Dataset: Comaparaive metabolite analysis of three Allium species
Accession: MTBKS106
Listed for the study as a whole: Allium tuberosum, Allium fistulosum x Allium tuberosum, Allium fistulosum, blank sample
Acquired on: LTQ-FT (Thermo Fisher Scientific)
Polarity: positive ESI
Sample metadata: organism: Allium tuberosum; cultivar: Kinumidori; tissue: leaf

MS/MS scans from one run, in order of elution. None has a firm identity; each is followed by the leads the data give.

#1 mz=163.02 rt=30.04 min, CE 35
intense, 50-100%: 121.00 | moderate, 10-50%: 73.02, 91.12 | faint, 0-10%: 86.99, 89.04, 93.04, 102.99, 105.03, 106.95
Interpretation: Reads as inorganic or metal-containing ion. A better scan would help confirm this.

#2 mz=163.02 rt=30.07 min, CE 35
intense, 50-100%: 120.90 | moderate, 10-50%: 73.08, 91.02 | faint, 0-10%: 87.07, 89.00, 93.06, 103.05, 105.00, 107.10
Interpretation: Reads as inorganic or metal-containing ion. A better scan would help confirm this.

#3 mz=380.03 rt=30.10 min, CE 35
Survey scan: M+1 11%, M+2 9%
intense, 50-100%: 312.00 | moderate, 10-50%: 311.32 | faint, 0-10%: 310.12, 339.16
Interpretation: Reads as inorganic or metal-containing ion. A better scan would help confirm this.

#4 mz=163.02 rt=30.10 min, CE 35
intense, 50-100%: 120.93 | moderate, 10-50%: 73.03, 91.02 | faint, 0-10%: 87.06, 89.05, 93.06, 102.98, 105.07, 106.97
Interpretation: Reads as inorganic or metal-containing ion. A better scan would help confirm this.

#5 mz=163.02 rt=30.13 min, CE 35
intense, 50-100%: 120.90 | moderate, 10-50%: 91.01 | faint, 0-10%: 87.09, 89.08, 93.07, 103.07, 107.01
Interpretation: Reads as inorganic or metal-containing ion. A better scan would help confirm this.

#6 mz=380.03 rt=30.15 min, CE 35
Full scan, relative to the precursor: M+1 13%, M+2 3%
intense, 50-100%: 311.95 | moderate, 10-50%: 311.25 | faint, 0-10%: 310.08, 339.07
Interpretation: Reads as inorganic or metal-containing ion. A better scan would help confirm this.

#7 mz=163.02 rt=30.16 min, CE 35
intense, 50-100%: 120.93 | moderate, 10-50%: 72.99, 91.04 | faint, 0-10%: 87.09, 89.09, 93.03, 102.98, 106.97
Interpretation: Reads as inorganic or metal-containing ion. A better scan would help confirm this.

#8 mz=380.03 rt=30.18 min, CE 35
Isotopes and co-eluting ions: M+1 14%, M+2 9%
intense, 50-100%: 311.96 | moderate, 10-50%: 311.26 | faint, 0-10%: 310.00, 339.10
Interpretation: Reads as inorganic or metal-containing ion. A better scan would help confirm this.

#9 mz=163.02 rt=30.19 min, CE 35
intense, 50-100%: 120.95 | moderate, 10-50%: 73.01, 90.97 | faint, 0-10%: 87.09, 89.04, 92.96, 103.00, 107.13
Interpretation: Reads as inorganic or metal-containing ion. A better scan would help confirm this.

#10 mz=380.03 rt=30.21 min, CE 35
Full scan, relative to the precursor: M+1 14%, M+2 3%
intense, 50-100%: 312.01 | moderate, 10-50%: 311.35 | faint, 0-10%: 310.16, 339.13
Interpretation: Reads as inorganic or metal-containing ion. A better scan would help confirm this.

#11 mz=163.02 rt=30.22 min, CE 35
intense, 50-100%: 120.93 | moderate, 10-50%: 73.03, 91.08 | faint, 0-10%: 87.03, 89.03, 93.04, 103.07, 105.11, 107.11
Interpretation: Reads as inorganic or metal-containing ion. A better scan would help confirm this.

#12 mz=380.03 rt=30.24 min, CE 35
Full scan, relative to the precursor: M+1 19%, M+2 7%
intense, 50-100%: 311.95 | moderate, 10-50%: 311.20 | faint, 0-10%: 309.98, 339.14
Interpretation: Reads as inorganic or metal-containing ion.

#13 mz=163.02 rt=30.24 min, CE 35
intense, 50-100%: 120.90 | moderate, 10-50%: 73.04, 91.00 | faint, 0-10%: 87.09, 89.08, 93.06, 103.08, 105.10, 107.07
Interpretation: Reads as inorganic or metal-containing ion. A better scan would help confirm this.

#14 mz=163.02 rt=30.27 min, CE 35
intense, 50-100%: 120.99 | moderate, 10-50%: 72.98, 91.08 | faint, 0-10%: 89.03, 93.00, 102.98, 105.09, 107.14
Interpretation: Reads as inorganic or metal-containing ion. A better scan would help confirm this.

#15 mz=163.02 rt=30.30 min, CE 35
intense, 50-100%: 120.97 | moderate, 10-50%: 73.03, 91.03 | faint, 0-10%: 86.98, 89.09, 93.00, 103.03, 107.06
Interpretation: Reads as inorganic or metal-containing ion. A better scan would help confirm this.
